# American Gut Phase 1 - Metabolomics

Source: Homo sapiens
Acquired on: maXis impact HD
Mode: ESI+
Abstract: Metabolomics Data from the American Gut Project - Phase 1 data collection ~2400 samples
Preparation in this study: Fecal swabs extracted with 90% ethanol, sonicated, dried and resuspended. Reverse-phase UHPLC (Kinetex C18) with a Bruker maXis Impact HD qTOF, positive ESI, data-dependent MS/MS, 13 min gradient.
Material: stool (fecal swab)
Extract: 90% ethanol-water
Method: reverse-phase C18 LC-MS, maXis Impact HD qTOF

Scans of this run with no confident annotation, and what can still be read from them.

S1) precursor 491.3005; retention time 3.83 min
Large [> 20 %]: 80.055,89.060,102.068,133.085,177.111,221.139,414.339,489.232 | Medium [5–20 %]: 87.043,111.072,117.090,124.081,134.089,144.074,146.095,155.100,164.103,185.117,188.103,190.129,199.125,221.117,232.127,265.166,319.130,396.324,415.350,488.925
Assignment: Tentative composition C28H43O7+. This ion alone may not settle the call. Estimated probability 0.56.
Assigned peaks: 221.117 C13H17O3+; 185.117 C10H17O3+; 117.090 C6H13O2+; 87.043 C4H7O2+

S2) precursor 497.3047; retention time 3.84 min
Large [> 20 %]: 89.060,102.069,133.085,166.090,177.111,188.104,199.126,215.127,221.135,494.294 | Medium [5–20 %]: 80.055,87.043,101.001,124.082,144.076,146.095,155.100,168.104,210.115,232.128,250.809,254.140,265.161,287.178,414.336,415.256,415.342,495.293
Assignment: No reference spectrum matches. No confident formula. Small ions: 144.076 C5H10N3O2+, 89.060 C4H9O2+. Possible markers: 89.060 (polyethylene glycol unit).

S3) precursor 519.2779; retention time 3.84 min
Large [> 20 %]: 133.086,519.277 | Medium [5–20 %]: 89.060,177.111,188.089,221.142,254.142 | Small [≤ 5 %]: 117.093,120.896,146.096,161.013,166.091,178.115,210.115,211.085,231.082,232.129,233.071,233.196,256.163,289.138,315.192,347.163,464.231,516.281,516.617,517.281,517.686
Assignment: Tentative composition C25H43O11+. A better scan would help confirm this.

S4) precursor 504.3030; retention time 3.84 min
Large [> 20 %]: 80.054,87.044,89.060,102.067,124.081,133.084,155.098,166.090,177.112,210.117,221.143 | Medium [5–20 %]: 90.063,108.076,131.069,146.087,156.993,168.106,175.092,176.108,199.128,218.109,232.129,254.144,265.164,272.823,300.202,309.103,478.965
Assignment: Tentative composition C21H46NO12+. A better scan would help confirm this. Much of the strong signal is not assigned to this ion.

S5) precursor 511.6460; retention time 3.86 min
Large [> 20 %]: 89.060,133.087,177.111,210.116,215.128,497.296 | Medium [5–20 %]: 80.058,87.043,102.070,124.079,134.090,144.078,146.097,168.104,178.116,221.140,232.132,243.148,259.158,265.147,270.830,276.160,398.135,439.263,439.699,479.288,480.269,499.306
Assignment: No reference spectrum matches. No confident formula. Small ions: 89.060 C4H9O2+, 87.043 C4H7O2+. Possible markers: 89.060 (polyethylene glycol unit).

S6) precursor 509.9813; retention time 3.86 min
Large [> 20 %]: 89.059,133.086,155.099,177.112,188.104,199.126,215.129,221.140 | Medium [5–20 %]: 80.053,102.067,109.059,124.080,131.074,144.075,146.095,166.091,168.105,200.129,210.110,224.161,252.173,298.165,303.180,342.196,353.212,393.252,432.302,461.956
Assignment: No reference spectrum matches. No confident formula. Small ions: 89.059 C4H9O2+. Possible markers: 89.059 (polyethylene glycol unit).

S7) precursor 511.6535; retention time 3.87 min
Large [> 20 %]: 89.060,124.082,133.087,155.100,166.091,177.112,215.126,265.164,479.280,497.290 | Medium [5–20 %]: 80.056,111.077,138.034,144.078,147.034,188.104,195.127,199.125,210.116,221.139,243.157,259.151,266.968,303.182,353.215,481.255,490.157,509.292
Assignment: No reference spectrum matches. No confident formula. Small ions: 89.060 C4H9O2+. Possible markers: 89.060 (polyethylene glycol unit).

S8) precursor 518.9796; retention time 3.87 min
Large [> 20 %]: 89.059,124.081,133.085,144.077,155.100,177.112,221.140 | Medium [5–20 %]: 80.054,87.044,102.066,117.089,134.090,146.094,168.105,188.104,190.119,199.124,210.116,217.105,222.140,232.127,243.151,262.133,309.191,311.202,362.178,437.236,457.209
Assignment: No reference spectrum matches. No confident formula. Small ions: 89.059 C4H9O2+, 87.044 C4H7O2+. Possible markers: 89.059 (polyethylene glycol unit).

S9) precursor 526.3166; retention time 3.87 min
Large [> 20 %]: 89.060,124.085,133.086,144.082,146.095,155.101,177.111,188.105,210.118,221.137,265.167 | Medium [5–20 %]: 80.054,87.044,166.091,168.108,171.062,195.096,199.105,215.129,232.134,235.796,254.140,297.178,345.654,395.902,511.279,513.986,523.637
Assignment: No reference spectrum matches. No confident formula. Small ions: 89.060 C4H9O2+, 87.044 C4H7O2+. Possible markers: 89.060 (polyethylene glycol unit).

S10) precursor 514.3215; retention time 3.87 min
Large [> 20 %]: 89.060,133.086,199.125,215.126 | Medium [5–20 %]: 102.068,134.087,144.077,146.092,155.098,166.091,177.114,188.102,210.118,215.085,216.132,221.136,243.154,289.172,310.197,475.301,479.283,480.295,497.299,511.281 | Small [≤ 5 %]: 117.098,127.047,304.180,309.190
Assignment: Likely formula C23H44O11 ([M+NH4]+, ion C23H48NO11+). Estimated probability 0.87.
Assigned peaks: 479.283 C23H43O10+ loss of H2O + NH3; 309.190 C14H29O7+; 215.126 C11H19O4+; 215.085 C17H11+; 177.114 C11H15NO+•; 89.060 C4H9O2+
Structure candidates for C23H44O11 [M+NH4]+, most likely first: 18% O=C(O)CCCCCCCC(=O)OCCOCCOCCOCCOCCOCCOCCO (in silico); 82% not listed

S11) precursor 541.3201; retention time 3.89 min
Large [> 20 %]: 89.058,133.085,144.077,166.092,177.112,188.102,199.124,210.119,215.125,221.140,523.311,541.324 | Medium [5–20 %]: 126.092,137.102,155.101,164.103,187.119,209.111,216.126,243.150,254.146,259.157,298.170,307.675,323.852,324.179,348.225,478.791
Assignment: Tentative composition C25H49O12+. A better scan would help confirm this.

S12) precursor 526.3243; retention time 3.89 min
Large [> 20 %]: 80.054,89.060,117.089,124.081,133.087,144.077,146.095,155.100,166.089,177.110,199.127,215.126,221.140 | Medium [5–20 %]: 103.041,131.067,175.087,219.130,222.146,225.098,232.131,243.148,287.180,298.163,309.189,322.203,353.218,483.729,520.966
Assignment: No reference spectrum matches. No confident formula. Small ions: 146.095 C10H12N+, 89.060 C4H9O2+. Possible markers: 89.060 (polyethylene glycol unit).

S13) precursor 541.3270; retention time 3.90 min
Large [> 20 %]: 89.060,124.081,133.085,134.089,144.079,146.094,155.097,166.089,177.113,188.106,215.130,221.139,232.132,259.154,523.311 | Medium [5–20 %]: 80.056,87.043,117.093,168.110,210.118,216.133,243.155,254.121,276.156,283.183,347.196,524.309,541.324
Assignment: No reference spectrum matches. No confident formula. Small ions: 89.060 C4H9O2+, 87.043 C4H7O2+. Possible markers: 89.060 (polyethylene glycol unit).

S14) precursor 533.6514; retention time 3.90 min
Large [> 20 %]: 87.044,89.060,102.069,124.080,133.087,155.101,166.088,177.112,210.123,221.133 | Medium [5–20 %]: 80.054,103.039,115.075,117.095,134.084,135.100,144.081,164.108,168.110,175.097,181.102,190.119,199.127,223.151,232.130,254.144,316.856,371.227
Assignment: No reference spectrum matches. No confident formula. Small ions: 144.081 C10H10N+, 135.100 C6H15O3+, 103.039 C4H7O3+, 89.060 C4H9O2+, 87.044 C4H7O2+. Possible markers: 89.060 (polyethylene glycol unit).

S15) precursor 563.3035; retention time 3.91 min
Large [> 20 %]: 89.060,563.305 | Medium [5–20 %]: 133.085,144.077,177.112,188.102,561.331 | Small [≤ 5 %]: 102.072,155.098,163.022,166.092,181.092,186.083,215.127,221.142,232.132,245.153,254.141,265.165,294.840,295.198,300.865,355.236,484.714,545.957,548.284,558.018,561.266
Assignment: Tentative composition C25H48NaO12+. This ion alone may not settle the call.

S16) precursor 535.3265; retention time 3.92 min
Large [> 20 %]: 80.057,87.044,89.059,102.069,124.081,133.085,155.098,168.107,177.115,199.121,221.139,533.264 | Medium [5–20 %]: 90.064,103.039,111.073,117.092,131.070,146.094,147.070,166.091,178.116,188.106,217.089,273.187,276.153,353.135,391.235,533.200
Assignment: Tentative composition C30H47O8+. A better scan would help confirm this. Much of the strong signal is not assigned to this ion.

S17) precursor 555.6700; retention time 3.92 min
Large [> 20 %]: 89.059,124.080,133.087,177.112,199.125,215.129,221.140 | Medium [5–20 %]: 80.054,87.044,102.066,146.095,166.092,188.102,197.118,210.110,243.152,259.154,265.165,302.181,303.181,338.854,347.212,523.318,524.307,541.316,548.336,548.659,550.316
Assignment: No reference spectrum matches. No confident formula. Small ions: 89.059 C4H9O2+, 87.044 C4H7O2+. Possible markers: 89.059 (polyethylene glycol unit).

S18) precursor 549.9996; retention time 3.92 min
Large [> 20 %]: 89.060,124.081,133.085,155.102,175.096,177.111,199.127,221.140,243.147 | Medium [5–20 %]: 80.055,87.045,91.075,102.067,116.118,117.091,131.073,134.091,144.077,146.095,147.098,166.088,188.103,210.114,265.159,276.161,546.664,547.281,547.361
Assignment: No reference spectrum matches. No confident formula. Small ions: 146.095 C10H12N+, 117.091 C6H13O2+, 116.118 C5H14N3+, 91.075 C4H11O2+, 89.060 C4H9O2+. Possible markers: 89.060 (polyethylene glycol unit).

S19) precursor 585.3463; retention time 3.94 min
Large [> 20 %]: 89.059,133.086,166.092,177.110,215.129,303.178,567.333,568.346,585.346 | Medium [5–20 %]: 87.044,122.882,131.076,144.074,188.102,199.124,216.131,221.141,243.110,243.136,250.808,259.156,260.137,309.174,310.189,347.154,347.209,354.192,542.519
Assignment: Tentative composition C27H53O13+. A better scan would help confirm this.
